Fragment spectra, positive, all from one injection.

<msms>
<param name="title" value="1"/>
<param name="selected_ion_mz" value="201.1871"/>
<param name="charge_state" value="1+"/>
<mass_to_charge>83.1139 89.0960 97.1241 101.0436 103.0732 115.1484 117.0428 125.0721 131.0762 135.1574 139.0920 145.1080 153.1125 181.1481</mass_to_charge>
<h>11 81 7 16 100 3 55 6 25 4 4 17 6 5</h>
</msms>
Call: Composition C12H25O2+; not identified further. This scan alone may not settle the call. Much of the strong signal is not assigned to this ion. Observed at 1546 s.

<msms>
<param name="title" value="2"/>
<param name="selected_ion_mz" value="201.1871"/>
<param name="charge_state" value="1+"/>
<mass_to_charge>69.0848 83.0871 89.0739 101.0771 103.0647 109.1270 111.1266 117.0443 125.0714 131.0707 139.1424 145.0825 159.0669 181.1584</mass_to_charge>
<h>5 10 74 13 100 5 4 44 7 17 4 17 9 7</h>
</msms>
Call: Composition C12H25O2+; not identified further. This scan alone may not settle the call. Much of the strong signal is not assigned to this ion. Observed at 1547 s.

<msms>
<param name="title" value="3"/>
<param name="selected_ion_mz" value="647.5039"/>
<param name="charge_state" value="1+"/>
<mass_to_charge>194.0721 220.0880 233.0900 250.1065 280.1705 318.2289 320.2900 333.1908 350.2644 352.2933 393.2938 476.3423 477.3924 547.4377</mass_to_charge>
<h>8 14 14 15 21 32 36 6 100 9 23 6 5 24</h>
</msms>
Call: C36H68N2NaO6+; most likely C36H68N2O6 as [M+Na]+. No structure assigned. This scan alone may not settle the call. Observed at 1549 s.
Peak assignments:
250.1065 C11H17NNaO4+
318.2289 C16H32NO5+
476.3423 C26H47NNaO5+ (C10H21NO lost)

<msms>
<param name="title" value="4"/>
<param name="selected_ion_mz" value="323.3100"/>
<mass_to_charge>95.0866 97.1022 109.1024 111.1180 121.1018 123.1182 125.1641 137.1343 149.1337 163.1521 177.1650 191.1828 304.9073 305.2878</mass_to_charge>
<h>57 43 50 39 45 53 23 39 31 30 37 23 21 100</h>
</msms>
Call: By mass alone: 137.1343 C10H17+, 123.1182 C9H15+, 111.1180 C8H15+, 109.1024 C8H13+, 97.1022 C7H13+, 95.0866 C7H11+. Observed at 1551 s.

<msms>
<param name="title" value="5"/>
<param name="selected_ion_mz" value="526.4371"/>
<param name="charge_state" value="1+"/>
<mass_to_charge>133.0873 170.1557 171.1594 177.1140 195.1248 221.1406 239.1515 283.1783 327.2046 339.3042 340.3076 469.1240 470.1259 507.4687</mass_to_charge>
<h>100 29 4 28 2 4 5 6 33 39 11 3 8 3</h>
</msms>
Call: Ion formula probably C27H60NO8+. This spectrum alone may not be enough to confirm it. Observed at 1555 s.
Peak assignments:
170.1557 C10H20NO+
239.1515 C10H23O6+
283.1783 C12H27O7+
327.2046 C14H31O8+ (C13H29N lost)

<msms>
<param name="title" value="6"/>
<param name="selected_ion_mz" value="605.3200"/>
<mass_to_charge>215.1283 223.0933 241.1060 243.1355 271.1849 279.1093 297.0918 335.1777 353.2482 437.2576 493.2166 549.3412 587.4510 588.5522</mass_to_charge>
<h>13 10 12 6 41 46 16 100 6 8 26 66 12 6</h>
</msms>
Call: [M+H]+ of C33H50O6P2, probably Bis (2,4-di-tert-butylphenyl) pentaerythritol diphosphite, CC(C)(C)c1ccc(OP2OCC3(CO2)COP(Oc2ccc(C(C)(C)C)cc2C(C)(C)C)OC3)c(C(C)(C)C)c1. Likely class: Benzene and substituted derivatives. This scan alone may not settle the call. Observed at 1562 s.
Candidates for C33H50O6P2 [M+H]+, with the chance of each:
Bis (2,4-di-tert-butylphenyl) pentaerythritol diphosphite, CC(C)(C)c1ccc(OP2OCC3(CO2)COP(Oc2ccc(C(C)(C)C)cc2C(C)(C)C)OC3)c(C(C)(C)C)c1 0.73
other 0.27

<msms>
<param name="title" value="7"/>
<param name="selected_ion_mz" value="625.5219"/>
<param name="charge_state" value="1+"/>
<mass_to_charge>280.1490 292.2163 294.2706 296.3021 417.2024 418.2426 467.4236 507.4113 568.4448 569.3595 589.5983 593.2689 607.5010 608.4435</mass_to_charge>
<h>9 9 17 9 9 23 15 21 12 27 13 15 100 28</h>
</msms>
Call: Ion formula probably C36H69N2O6+. Another ion of the same compound would help confirm this. Observed at 1570 s.

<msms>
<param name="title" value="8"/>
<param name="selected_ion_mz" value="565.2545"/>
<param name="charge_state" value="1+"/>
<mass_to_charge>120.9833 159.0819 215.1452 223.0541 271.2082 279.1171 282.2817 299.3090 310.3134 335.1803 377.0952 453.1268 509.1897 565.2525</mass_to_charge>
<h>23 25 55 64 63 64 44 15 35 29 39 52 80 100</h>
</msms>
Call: Ion formula probably C29H43O7P2+. Observed at 1572 s.
Peak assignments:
159.0819 C11H11O+
215.1452 C15H19O+
223.0541 C11H12O3P+
271.2082 C19H27O+
377.0952 C15H23O7P2+ (C14H20 lost)
453.1268 C21H27O7P2+ (C8H16 lost)
509.1897 C25H35O7P2+ (C4H8 lost)
565.2525 C29H43O7P2+ (precursor)

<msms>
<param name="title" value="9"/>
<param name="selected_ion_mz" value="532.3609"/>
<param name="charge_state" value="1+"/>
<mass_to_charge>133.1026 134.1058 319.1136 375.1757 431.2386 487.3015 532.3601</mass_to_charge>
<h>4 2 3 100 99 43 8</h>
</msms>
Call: Candidate ion formulas, none certain: C38H46NO+ (score 0.56, explains 92%). If right, neutral C38H45NO, [M+H]+. Assuming C38H46NO+: fragments: 487.3015 C36H39O+, 431.2386 C32H31O+, 375.1757 C28H23O+, 133.1026 C10H13+. Losses from the precursor: C2H7N to 487.3015. Observed at 1582 s.

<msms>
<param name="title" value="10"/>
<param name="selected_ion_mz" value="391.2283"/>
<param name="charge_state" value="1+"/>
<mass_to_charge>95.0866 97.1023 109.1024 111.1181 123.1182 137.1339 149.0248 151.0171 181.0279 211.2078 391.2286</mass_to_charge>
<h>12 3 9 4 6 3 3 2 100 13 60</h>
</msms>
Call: By mass alone: 123.1182 C9H15+, 109.1024 C8H13+, 95.0866 C7H11+. Observed at 1587 s.

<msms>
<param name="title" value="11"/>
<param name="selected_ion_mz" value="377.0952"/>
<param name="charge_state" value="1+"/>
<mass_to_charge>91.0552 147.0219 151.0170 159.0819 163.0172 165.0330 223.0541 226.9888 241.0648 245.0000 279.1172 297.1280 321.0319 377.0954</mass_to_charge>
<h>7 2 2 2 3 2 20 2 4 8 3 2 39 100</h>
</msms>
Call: Losses from the precursor: C4H8 to 321.0319. By mass alone: 91.0552 C7H7+. Observed at 1597 s.

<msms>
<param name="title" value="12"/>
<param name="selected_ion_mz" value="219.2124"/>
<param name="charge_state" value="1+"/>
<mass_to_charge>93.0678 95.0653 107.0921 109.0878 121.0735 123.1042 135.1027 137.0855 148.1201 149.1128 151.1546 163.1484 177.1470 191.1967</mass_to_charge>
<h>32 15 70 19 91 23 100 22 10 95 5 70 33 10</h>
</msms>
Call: Composition C16H27+; not identified further. This scan alone may not settle the call. Much of the strong signal is not assigned to this ion. Observed at 1614 s.

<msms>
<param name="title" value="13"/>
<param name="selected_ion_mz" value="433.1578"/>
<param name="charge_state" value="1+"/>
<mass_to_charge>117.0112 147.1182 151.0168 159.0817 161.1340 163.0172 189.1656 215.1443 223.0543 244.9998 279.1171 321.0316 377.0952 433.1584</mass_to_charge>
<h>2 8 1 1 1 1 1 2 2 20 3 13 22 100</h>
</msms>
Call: Candidate ion formulas, none certain: C24H27NaO4P+ (score 0.08, explains 98%). Losses from the precursor: C4H8 to 377.0952. By mass alone: 147.1182 C11H15+. Observed at 1619 s.

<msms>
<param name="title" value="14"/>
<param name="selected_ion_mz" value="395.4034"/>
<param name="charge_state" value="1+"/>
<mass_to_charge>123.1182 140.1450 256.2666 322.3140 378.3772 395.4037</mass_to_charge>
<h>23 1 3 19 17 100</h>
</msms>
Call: [M+H]+ of C25H50N2O; a weak lead is N-(2,2,6,6-tetramethylpiperidin-4-yl)hexadecanamide, CCCCCCCCCCCCCCCC(=O)NC1CC(C)(C)NC(C)(C)C1 or something close to it. Observed at 1639 s.
Peak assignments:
123.1182 C9H15+
140.1450 C9H18N+
256.2666 C16H34NO+ (C9H17N lost)
322.3140 C21H40NO+ (C4H11N lost)
378.3772 C25H48NO+ (NH3 lost)
395.4037 C25H51N2O+ (precursor)
Candidates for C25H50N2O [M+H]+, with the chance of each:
N-(2,2,6,6-tetramethylpiperidin-4-yl)hexadecanamide, CCCCCCCCCCCCCCCC(=O)NC1CC(C)(C)NC(C)(C)C1 0.64
other 0.36

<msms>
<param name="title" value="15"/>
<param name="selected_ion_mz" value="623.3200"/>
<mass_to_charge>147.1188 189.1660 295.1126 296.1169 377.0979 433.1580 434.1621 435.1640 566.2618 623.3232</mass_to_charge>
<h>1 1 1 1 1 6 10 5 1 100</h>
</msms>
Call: Ion formula probably C33H51O7P2+. The selected precursor is its M+2 isotope peak. Observed at 1661 s.

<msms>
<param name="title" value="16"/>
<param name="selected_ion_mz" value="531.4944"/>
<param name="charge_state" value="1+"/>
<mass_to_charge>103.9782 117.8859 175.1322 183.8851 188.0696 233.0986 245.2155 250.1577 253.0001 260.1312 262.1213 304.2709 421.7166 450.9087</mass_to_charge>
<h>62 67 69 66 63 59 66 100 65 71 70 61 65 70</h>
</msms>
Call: Ion formula probably C34H63N2O2+. This scan alone may not settle the call. Observed at 1673 s.

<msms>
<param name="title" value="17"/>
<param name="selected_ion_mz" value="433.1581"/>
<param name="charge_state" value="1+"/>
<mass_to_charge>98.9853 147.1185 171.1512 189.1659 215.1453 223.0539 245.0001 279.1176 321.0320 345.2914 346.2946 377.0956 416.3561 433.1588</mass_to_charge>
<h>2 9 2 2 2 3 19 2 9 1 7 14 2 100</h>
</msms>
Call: Losses from the precursor: C4H8 to 377.0956. By mass alone: 147.1185 C11H15+. Observed at 1686 s.

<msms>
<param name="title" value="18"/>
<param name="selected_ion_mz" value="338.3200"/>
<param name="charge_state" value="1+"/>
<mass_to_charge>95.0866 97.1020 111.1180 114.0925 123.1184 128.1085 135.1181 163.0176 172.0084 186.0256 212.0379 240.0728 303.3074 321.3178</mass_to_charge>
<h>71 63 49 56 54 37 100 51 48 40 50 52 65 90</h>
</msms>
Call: Candidate ion formulas, none certain: C20H40N3O+ (score 0.08, explains 62%). By mass alone: 135.1181 C10H15+, 123.1184 C9H15+, 111.1180 C8H15+, 97.1020 C7H13+, 95.0866 C7H11+. Observed at 1705 s.

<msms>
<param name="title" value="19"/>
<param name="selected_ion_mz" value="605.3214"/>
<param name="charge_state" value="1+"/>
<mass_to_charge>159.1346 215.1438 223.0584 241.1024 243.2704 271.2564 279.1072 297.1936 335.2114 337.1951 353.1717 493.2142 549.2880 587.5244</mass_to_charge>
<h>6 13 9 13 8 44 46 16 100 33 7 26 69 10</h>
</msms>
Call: [M+H]+ of C33H50O6P2; best candidate, uncertain: Bis (2,4-di-tert-butylphenyl) pentaerythritol diphosphite, CC(C)(C)c1ccc(OP2OCC3(CO2)COP(Oc2ccc(C(C)(C)C)cc2C(C)(C)C)OC3)c(C(C)(C)C)c1. Likely class: Benzene and substituted derivatives. This scan alone may not settle the call. Observed at 1737 s.
Peak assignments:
215.1438 C15H19O+
243.2704 C16H35O+
337.1951 C19H30O3P+
Candidates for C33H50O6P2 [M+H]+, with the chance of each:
Bis (2,4-di-tert-butylphenyl) pentaerythritol diphosphite, CC(C)(C)c1ccc(OP2OCC3(CO2)COP(Oc2ccc(C(C)(C)C)cc2C(C)(C)C)OC3)c(C(C)(C)C)c1 0.70
other 0.30

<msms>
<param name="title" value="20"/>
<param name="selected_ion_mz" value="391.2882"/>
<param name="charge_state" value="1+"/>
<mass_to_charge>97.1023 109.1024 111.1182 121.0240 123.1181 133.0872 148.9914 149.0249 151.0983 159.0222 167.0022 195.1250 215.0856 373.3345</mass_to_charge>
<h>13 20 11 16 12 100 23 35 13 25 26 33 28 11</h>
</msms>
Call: Ion formula probably C24H39O4+. Observed at 1740 s.
Peak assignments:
97.1023 C7H13+
109.1024 C8H13+
111.1182 C8H15+
123.1181 C9H15+
149.0249 C8H5O3+
151.0983 C6H15O4+

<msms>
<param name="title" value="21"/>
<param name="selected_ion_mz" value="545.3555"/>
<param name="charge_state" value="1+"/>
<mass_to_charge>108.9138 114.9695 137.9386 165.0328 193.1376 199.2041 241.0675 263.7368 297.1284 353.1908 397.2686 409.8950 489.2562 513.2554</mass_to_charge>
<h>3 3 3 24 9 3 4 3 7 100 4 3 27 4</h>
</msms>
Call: Ion formula probably C31H50N2O4P+. Another ion of the same compound would help confirm this. Observed at 1742 s.
Peak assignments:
165.0328 C5H10O4P+

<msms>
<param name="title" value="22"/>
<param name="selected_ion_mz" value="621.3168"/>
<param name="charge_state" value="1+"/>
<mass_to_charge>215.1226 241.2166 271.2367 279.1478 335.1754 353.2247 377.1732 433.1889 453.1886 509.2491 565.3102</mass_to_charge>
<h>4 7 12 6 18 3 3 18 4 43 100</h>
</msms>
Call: Composition C33H51O7P2+; not identified further. This scan alone may not settle the call. Much of the strong signal is not assigned to this ion. Observed at 1749 s.

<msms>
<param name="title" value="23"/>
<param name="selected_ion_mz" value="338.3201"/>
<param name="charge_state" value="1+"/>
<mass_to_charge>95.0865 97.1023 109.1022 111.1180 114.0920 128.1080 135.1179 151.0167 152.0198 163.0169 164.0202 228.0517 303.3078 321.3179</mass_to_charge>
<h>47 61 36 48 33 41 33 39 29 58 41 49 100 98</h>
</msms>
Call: By mass alone: 111.1180 C8H15+, 109.1022 C8H13+, 97.1023 C7H13+, 95.0865 C7H11+. Observed at 1776 s.

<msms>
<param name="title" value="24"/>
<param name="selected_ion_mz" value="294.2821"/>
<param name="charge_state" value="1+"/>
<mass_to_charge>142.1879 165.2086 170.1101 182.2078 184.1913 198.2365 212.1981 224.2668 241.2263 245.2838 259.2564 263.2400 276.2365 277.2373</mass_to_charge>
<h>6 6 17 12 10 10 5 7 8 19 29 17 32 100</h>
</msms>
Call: Composition C19H36NO+; not identified further. This scan alone may not settle the call. Observed at 1790 s.

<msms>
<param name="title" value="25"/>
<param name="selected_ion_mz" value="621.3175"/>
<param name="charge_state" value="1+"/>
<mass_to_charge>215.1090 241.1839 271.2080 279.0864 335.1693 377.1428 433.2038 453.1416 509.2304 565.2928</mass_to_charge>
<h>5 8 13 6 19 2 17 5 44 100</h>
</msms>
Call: C33H51O7P2+; most likely C33H50O7P2 as [M+H]+. No structure assigned. Likely class: Benzene and substituted derivatives. This scan alone may not settle the call. Observed at 1811 s.
Peak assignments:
215.1090 C14H15O2+
241.1839 C14H25O3+
271.2080 C19H27O+
335.1693 C22H23O3+
509.2304 C26H39O6P2+ (C7H12O lost)
565.2928 C30H47O6P2+ (C3H4O lost)
Candidates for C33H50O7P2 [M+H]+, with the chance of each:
CC(C)(C)c1ccc(OP2OCC3(CO2)COP(=O)(Oc2ccc(C(C)(C)C)cc2C(C)(C)C)OC3)c(C(C)(C)C)c1 0.29
CC(C)(C)c1ccc(OP2(=O)OCC3(CO2)COP(=O)(c2ccc(C(C)(C)C)cc2C(C)(C)C)OC3)c(C(C)(C)C)c1 (in silico) 0.03
other 0.68

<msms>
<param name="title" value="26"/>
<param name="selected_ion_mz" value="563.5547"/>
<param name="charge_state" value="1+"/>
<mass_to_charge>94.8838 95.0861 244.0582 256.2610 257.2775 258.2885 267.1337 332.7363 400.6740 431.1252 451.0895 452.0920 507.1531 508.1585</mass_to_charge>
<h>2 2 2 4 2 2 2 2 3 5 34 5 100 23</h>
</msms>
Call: Ion formula probably C36H71N2O2+. Another ion of the same compound would help confirm this. Much of the strong signal is not assigned to this ion. Observed at 1848 s.

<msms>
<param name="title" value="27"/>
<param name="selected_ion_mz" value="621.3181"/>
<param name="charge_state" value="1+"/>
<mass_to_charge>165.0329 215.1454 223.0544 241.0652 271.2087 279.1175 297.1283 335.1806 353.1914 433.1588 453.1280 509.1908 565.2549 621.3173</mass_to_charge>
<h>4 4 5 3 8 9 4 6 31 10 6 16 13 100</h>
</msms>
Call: C33H51O7P2+; most likely C33H50O7P2 as [M+H]+. No structure assigned. Observed at 1874 s.
Peak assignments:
165.0329 C5H10O4P+
215.1454 C15H19O+
223.0544 C11H12O3P+
241.0652 C11H14O4P+
271.2087 C19H27O+
353.1914 C19H30O4P+
433.1588 C19H31O7P2+ (C14H20 lost)
453.1280 C21H27O7P2+ (C12H24 lost)
509.1908 C25H35O7P2+ (C8H16 lost)
565.2549 C29H43O7P2+ (C4H8 lost)
621.3173 C33H51O7P2+ (precursor)
Candidates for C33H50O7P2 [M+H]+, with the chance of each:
CC(C)(C)c1ccc(OP2(=O)OCC3(CO2)COP(=O)(c2ccc(C(C)(C)C)cc2C(C)(C)C)OC3)c(C(C)(C)C)c1 (in silico) 0.08
CC(C)(C)c1ccc(OP2OCC3(CO2)COP(=O)(Oc2ccc(C(C)(C)C)cc2C(C)(C)C)OC3)c(C(C)(C)C)c1 0.08
other 0.84

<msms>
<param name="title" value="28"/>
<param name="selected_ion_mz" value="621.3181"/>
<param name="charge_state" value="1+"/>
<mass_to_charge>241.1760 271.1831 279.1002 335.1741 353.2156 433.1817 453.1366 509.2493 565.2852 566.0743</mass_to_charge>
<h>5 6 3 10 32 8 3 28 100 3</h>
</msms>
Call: Ion formula probably C33H51O7P2+. This scan alone may not settle the call. Observed at 1875 s.

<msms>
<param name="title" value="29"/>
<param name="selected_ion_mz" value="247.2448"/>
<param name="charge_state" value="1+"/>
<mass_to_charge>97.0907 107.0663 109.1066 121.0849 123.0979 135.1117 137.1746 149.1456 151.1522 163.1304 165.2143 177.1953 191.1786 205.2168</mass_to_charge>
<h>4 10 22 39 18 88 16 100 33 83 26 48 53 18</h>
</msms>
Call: Composition C18H31+; not identified further. This scan alone may not settle the call. Much of the strong signal is not assigned to this ion. Observed at 1900 s.

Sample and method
Source: Mus musculus
Instrument: LTQ Orbitrap Velos
Preparation in this study: Lipid extraction from about 2x10^5 dendritic cells; LC-MS in positive ion mode on an LTQ Orbitrap Velos.
Method: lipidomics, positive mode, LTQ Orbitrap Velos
Material: dendritic cells
Time: 0 h
Treatment: untreated
Dataset: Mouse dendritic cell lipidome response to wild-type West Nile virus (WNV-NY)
